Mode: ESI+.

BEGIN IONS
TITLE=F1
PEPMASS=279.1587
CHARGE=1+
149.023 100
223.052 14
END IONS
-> Likely formula C16H22O4 ([M+H]+, ion C16H23O4+). Likely class: Benzene and substituted derivatives. RT = 11.9 min.
Annotated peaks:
- m/z 149.023 C8H5O3+
Candidates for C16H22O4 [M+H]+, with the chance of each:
- Diisobutyl phthalate, CC(C)COC(=O)c1ccccc1C(=O)OCC(C)C: 0.27
- Dibutyl phthalate, CCCCOC(=O)c1ccccc1C(=O)OCCCC: 0.07
- Octyl hydrogen phthalate, CCCCCCCCOC(=O)c1ccccc1C(=O)O: 0.04
- none of these: 0.62

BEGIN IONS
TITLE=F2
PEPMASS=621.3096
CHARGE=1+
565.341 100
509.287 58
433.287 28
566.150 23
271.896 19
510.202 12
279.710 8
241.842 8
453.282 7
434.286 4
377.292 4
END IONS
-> Ion formula C33H51O7P2+; adduct and structure open. This scan alone may not settle the call. Some main peaks are unassigned, so the spectrum may be mixed. RT = 12.0 min

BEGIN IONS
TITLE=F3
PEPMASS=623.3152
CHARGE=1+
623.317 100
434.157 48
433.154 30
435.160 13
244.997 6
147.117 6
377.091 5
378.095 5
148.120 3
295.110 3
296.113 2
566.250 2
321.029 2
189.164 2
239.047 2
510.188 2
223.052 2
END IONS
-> Ion formula probably C33H51O7P2+. What was isolated is the M+2 isotope of that ion. RT = 12.0 min

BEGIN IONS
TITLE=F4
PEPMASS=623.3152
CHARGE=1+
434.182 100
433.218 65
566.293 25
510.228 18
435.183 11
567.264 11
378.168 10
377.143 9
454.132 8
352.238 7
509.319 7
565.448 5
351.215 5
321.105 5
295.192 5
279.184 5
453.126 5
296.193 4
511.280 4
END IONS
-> Ion formula probably C33H51O7P2+. What was isolated is the M+2 isotope of that ion. RT = 12.0 min

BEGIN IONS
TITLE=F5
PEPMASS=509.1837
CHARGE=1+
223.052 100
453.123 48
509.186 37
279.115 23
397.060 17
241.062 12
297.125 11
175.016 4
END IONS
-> Likely metal adduct ion. RT = 12.0 min

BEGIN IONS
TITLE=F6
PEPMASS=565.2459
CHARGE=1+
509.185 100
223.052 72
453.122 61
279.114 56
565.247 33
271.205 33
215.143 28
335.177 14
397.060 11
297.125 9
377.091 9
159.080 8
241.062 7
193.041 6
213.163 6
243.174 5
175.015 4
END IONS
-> Ion formula probably C29H43O7P2+. RT = 12.1 min.
Annotated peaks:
- m/z 159.080 C11H11O+
- m/z 213.163 C16H21+
- m/z 215.143 C15H19O+
- m/z 223.052 C11H12O3P+
- m/z 241.062 C11H14O4P+
- m/z 243.174 C17H23O+
- m/z 271.205 C19H27O+
- m/z 279.114 C15H20O3P+
- m/z 297.125 C15H22O4P+
- m/z 335.177 C19H28O3P+
- m/z 377.091 C15H23O7P2+
- m/z 397.060 C17H19O7P2+
- m/z 453.122 C21H27O7P2+
- m/z 509.185 C25H35O7P2+ (loss of C4H8)
- m/z 565.247 C29H43O7P2+ (precursor)

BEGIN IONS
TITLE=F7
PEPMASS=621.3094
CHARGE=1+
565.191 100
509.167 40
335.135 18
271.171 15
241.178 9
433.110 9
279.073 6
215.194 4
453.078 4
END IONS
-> Ion formula C33H51O7P2+; adduct and structure open. This scan alone may not settle the call. Some main peaks are unassigned, so the spectrum may be mixed. RT = 12.3 min

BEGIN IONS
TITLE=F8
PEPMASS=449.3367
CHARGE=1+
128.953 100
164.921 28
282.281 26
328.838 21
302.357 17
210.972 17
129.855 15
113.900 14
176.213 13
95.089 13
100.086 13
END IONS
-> Ion formula probably C26H45N2O4+. This scan alone may not settle the call. RT = 12.4 min

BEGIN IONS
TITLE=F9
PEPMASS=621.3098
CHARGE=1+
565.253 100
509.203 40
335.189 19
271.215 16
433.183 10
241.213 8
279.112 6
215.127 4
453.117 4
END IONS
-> Ion formula C33H51O7P2+; adduct and structure open. This scan alone may not settle the call. RT = 12.5 min

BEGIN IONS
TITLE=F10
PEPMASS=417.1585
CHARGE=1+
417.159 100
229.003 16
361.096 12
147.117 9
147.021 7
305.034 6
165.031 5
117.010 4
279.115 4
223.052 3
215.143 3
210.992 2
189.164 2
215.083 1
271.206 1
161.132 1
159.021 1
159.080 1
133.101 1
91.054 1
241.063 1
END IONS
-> [M+H]+ of C19H30O6P2; best candidate, uncertain: CC(C)(C)c1ccc(OP2OCC3(COP(O)OC3)CO2)c(C(C)(C)C)c1. RT = 12.5 min.
Annotated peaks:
- m/z 147.021 C5H8O3P+
- m/z 147.117 C11H15+
- m/z 159.021 C6H8O3P+
- m/z 159.080 C11H11O+
- m/z 161.132 C12H17+
- m/z 189.164 C14H21+
- m/z 210.992 C5H9O5P2+
- m/z 215.083 C10H16O3P+
- m/z 215.143 C15H19O+
- m/z 223.052 C11H12O3P+
- m/z 229.003 C5H11O6P2+
- m/z 279.115 C15H20O3P+
- m/z 305.034 C11H15O6P2+
- m/z 361.096 C15H23O6P2+ (loss of C4H8)
- m/z 417.159 C19H31O6P2+ (precursor)
Candidates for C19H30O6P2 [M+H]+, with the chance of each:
- CC(C)(C)c1ccc(OP2OCC3(COP(O)OC3)CO2)c(C(C)(C)C)c1: 0.58
- none of these: 0.42

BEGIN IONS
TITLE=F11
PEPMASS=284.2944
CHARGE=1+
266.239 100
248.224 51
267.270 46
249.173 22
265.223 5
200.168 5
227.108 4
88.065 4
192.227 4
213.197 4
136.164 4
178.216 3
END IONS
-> Ion formula probably C18H38NO+. RT = 12.6 min

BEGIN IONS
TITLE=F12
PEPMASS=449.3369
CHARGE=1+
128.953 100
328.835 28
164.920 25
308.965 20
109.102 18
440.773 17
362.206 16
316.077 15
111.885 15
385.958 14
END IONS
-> Ion formula probably C26H45N2O4+. This scan alone may not settle the call. RT = 12.6 min

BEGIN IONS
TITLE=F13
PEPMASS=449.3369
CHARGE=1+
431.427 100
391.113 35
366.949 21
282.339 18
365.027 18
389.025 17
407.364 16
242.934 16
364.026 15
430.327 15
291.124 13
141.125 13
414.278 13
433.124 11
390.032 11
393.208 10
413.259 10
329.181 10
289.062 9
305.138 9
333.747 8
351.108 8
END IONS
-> Ion formula probably C26H45N2O4+. This scan alone may not settle the call. Some main peaks are unassigned, so the spectrum may be mixed. RT = 12.6 min

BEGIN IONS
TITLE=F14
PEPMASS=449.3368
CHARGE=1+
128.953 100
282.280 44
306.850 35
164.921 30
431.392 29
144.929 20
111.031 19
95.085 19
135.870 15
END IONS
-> Ion formula probably C26H45N2O4+. This scan alone may not settle the call. RT = 12.7 min

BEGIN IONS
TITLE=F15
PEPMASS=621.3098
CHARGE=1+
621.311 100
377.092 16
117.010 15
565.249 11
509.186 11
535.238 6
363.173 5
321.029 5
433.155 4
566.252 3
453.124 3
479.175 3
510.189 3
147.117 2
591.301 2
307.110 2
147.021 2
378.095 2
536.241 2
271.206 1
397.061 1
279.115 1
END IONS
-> Likely formula C33H50O7P2 ([M+H]+, ion C33H51O7P2+). This scan alone may not settle the call. RT = 12.8 min.
Annotated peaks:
- m/z 147.021 C5H8O3P+
- m/z 147.117 C11H15+
- m/z 271.206 C19H27O+
- m/z 279.115 C15H20O3P+
- m/z 307.110 C16H20O4P+
- m/z 321.029 C11H15O7P2+
- m/z 363.173 C20H28O4P+
- m/z 377.092 C15H23O7P2+
- m/z 397.061 C17H19O7P2+
- m/z 433.155 C19H31O7P2+
- m/z 453.124 C21H27O7P2+
- m/z 479.175 C24H33O6P2+
- m/z 509.186 C25H35O7P2+
- m/z 535.238 C28H41O6P2+ (loss of C5H10O)
- m/z 565.249 C29H43O7P2+ (loss of C4H8)
- m/z 591.301 C32H49O6P2+ (loss of CH2O)
- m/z 621.311 C33H51O7P2+ (precursor)
Candidates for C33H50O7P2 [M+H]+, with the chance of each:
- CC(C)(C)c1ccc(OP2OCC3(CO2)COP(=O)(Oc2ccc(C(C)(C)C)cc2C(C)(C)C)OC3)c(C(C)(C)C)c1: 0.26
- CC(C)(C)c1ccc(OP2(=O)OCC3(CO2)COP(=O)(c2ccc(C(C)(C)C)cc2C(C)(C)C)OC3)c(C(C)(C)C)c1 (in silico): 0.03
- none of these: 0.71

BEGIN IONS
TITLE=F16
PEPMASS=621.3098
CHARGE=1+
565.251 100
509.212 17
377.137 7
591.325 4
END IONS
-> Ion formula probably C33H51O7P2+. This scan alone may not settle the call. RT = 12.8 min

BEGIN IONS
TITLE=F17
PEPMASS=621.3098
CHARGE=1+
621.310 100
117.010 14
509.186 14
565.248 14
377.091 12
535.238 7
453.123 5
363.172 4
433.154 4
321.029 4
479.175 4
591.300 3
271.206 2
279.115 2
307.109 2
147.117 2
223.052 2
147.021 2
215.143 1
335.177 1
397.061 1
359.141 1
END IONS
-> Likely formula C33H50O7P2 ([M+H]+, ion C33H51O7P2+). This scan alone may not settle the call. RT = 12.9 min.
Annotated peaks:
- m/z 147.021 C5H8O3P+
- m/z 147.117 C11H15+
- m/z 215.143 C15H19O+
- m/z 223.052 C11H12O3P+
- m/z 271.206 C19H27O+
- m/z 279.115 C15H20O3P+
- m/z 307.109 C16H20O4P+
- m/z 321.029 C11H15O7P2+
- m/z 335.177 C19H28O3P+
- m/z 359.141 C20H24O4P+
- m/z 363.172 C20H28O4P+
- m/z 377.091 C15H23O7P2+
- m/z 397.061 C17H19O7P2+
- m/z 433.154 C19H31O7P2+
- m/z 453.123 C21H27O7P2+
- m/z 479.175 C24H33O6P2+
- m/z 509.186 C25H35O7P2+
- m/z 535.238 C28H41O6P2+ (loss of C5H10O)
- m/z 565.248 C29H43O7P2+ (loss of C4H8)
- m/z 591.300 C32H49O6P2+ (loss of CH2O)
- m/z 621.310 C33H51O7P2+ (precursor)
Candidates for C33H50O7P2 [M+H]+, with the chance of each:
- CC(C)(C)c1ccc(OP2OCC3(CO2)COP(=O)(Oc2ccc(C(C)(C)C)cc2C(C)(C)C)OC3)c(C(C)(C)C)c1: 0.26
- CC(C)(C)c1ccc(OP2(=O)OCC3(CO2)COP(=O)(c2ccc(C(C)(C)C)cc2C(C)(C)C)OC3)c(C(C)(C)C)c1 (in silico): 0.03
- none of these: 0.71

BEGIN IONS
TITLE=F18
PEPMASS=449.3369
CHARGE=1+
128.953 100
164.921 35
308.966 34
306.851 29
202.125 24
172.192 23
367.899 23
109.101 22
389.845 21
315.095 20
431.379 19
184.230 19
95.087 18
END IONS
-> Ion formula C26H45N2O4+; adduct and structure open. This scan alone may not settle the call. RT = 12.9 min

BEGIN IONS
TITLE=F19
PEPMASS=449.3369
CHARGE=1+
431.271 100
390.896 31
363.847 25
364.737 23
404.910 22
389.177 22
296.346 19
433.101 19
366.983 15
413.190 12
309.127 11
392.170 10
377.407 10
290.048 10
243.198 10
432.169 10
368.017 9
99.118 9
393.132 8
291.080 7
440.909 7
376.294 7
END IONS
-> Ion formula probably C26H45N2O4+. This scan alone may not settle the call. Some main peaks are unassigned, so the spectrum may be mixed. RT = 13.0 min

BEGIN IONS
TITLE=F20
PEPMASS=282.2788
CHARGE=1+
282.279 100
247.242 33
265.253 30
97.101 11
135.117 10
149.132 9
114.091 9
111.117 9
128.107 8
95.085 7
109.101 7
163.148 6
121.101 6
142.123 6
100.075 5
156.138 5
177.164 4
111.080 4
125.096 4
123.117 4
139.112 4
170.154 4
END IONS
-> Tentatively the lipid FA 18:1 amide (C18H35NO, [M+H]+). RT = 13.0 min.
Annotated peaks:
- m/z 95.085 C7H11+
- m/z 97.101 C7H13+
- m/z 100.075 C5H10NO+
- m/z 109.101 C8H13+
- m/z 111.080 C7H11O+
- m/z 111.117 C8H15+
- m/z 114.091 C6H12NO+
- m/z 121.101 C9H13+
- m/z 123.117 C9H15+
- m/z 125.096 C8H13O+
- m/z 128.107 C7H14NO+
- m/z 135.117 C10H15+
- m/z 139.112 C9H15O+
- m/z 142.123 C8H16NO+
- m/z 149.132 C11H17+
- m/z 156.138 C9H18NO+
- m/z 170.154 C10H20NO+
- m/z 247.242 C18H31+ (loss of H2O + NH3)
- m/z 265.253 C18H33O+ (loss of NH3)
- m/z 282.279 C18H36NO+ (precursor)

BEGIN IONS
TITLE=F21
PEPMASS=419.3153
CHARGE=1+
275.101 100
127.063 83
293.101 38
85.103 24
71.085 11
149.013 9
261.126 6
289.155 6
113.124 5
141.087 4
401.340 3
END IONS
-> Ion formula probably C26H43O4+. This scan alone may not settle the call. Some main peaks are unassigned, so the spectrum may be mixed. RT = 13.1 min

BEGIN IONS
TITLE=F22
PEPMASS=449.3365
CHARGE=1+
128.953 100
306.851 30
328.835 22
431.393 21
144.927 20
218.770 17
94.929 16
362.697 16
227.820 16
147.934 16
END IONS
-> Ion formula C26H45N2O4+; adduct and structure open. This scan alone may not settle the call. RT = 13.2 min

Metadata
Sample origin: Homo sapiens
Preparation in this study: Modified Folch chloroform/methanol extraction of 25 µL plasma; reversed-phase CSH C18 LC with positive ESI on an LTQ Orbitrap Velos; Agilent 6560 IM-QTOF also used.
Material: plasma
Extract: modified Folch chloroform/methanol
Method: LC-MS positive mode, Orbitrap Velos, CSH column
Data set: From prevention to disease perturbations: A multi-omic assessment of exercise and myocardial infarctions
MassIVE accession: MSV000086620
